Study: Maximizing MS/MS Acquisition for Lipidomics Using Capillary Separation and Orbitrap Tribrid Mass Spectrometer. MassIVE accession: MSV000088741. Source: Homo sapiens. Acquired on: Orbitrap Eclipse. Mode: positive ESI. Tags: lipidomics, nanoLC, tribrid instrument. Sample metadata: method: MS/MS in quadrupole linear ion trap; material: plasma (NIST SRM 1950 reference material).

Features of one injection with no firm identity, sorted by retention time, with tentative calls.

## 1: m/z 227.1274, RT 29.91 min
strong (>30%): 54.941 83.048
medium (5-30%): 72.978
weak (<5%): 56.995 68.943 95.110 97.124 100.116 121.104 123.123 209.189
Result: Best ion formula, uncertain: C12H19O4+. This scan alone may not settle the call. Much of the strong signal is not assigned to this ion.

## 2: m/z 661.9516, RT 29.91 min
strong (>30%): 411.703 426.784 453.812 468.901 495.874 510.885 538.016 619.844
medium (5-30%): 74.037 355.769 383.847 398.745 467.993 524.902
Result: Likely inorganic or metal-containing ion. Confidence 0.65.

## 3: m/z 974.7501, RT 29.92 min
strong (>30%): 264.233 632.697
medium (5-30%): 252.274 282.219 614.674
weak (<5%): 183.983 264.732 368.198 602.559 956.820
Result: Best ion formula, uncertain: C54H104NO13+. This scan alone may not settle the call.

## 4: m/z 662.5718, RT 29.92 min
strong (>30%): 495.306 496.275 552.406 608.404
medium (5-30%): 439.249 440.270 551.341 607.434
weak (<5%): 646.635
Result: The ion is C41H76NO5+. This scan alone may not settle the call. Much of the strong signal is not assigned to this ion.

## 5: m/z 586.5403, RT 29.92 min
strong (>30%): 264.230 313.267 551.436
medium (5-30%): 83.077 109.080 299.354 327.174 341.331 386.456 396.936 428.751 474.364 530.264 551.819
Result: Best ion formula, uncertain: C35H72NO5+. Much of the strong signal is not assigned to this ion.

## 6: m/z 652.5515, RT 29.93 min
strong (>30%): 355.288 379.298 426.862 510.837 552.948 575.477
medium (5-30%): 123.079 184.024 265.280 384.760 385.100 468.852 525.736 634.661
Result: Best ion formula, uncertain: C39H74NO6+. Much of the strong signal is not assigned to this ion.

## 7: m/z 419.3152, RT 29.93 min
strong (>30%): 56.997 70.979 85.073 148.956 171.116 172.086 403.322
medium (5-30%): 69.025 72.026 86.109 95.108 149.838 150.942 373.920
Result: Best ion formula, uncertain: C26H43O4+. Much of the strong signal is not assigned to this ion.

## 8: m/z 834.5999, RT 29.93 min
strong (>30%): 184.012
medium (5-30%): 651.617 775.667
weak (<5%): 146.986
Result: Best ion formula, uncertain: C48H85NO8P+. Confidence 0.52.

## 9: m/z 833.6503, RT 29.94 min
strong (>30%): 184.089 650.667 774.598 [C44H84N2NaO5P+•]
medium (5-30%): 86.084 146.999 184.948 649.605
weak (<5%): 628.631 650.219
Result: Ion C47H91N2NaO6P+, likely [M+Na]+ of C47H91N2O6P; structure open. This scan alone may not settle the call. Confidence 0.89.

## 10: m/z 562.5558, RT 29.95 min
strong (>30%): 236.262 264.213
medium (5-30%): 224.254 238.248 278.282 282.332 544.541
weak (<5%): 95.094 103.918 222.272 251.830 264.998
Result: Best ion formula, uncertain: C37H72NO2+. This ion alone may not settle the call. Much of the strong signal is not assigned to this ion.

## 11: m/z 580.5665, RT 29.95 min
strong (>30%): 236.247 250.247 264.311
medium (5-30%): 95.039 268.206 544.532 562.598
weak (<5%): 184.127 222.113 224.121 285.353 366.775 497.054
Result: Best ion formula, uncertain: C37H74NO3+. Much of the strong signal is not assigned to this ion.

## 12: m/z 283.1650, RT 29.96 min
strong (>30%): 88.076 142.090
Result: Best ion formula, uncertain: C14H23N2O4+. This scan alone may not settle the call. Much of the strong signal is not assigned to this ion.

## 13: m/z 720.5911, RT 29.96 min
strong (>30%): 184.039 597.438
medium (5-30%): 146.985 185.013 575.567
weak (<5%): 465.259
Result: Best ion formula, uncertain: C40H83NO7P+.

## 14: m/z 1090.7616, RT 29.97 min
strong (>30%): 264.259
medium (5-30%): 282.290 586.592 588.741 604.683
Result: Best ion formula, uncertain: C58H108NO17+. This ion alone may not settle the call. Much of the strong signal is not assigned to this ion.

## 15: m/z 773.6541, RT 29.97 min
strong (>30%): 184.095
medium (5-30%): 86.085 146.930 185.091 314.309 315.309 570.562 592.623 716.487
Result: The ion is C44H90N2O6P+. This scan alone may not settle the call.

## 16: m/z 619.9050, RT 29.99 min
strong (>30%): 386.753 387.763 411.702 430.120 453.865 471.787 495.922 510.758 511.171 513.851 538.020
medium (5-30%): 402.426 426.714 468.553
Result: Likely inorganic or metal-containing ion. Confidence 0.65.

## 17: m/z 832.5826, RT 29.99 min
strong (>30%): 184.075 [C12H10NO+] 649.568 [C41H78O3P+] 773.559
medium (5-30%): 86.105 146.970 627.575
weak (<5%): 185.019 341.277 355.166
Result: Ion C46H84NNaO8P+, likely [M+Na]+ of C46H84NO8P; structure open. Class: Glycerophospholipids. This scan alone may not settle the call. Confidence 0.88.

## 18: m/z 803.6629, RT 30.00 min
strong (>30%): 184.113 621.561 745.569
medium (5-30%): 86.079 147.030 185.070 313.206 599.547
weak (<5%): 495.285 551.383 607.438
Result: The ion is C45H92N2O7P+. This scan alone may not settle the call.

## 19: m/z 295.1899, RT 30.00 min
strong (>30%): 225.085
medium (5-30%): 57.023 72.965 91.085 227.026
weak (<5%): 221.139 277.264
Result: Likely siloxane background ion. This scan alone may not settle the call. Confidence 0.93.

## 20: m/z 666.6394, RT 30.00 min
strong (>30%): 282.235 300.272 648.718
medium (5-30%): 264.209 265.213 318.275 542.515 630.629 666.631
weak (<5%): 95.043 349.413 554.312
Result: Best ion formula, uncertain: C42H84NO4+. Much of the strong signal is not assigned to this ion.

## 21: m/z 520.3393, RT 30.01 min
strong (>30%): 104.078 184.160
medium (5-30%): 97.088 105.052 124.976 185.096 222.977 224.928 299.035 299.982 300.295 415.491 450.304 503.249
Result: The ion is C26H51NO7P+. This scan alone may not settle the call. Much of the strong signal is not assigned to this ion.

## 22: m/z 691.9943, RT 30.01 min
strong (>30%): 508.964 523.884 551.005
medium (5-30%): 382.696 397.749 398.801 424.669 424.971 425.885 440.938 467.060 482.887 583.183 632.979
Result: Likely inorganic or metal-containing ion. Confidence 0.65.

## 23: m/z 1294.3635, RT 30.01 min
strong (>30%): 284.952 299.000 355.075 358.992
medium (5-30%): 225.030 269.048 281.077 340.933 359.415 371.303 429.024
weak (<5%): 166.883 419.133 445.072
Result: Likely siloxane background ion. This scan alone may not settle the call. Confidence 0.93.

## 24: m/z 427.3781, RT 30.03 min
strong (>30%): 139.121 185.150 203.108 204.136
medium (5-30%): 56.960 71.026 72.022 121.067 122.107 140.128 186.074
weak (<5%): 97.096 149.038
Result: The ion is C26H51O4+. This scan alone may not settle the call.

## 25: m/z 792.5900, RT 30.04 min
strong (>30%): 184.089
medium (5-30%): 314.311 315.348 733.646 775.345
weak (<5%): 86.123 262.252 [C18H32N+] 651.492
Result: Probably PC 38:4, C46H84NO8P, as [M+H-H2O]+. This scan alone may not settle the call. Confidence 0.73.

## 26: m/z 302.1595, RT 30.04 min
strong (>30%): 99.081 [C6H11O+]
medium (5-30%): 56.958 102.085 122.899 141.099 163.086 213.015
weak (<5%): 71.030 249.028
Result: Ion C14H24NO6+, likely [M+NH4]+ of C14H20O6; structure open. This scan alone may not settle the call. Confidence 0.88.

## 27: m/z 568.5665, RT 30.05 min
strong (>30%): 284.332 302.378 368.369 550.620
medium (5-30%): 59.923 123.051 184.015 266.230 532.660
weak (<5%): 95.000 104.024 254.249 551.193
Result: Best ion formula, uncertain: C36H74NO3+. Much of the strong signal is not assigned to this ion.

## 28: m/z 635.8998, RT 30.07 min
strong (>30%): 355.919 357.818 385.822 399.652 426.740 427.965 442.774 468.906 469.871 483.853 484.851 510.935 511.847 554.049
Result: Likely inorganic or metal-containing ion. Confidence 0.65.

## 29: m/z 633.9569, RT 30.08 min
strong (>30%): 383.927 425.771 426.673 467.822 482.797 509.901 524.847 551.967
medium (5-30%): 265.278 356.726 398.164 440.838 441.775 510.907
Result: Likely inorganic or metal-containing ion. Confidence 0.65.
